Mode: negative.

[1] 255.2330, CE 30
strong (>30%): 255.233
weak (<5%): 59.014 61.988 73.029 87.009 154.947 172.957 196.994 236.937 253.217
Composition C16H31O2-; not identified further. tR 11.6 min.

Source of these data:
MS platform: Thermo Q Exactive Orbitrap
Run type: blank
Data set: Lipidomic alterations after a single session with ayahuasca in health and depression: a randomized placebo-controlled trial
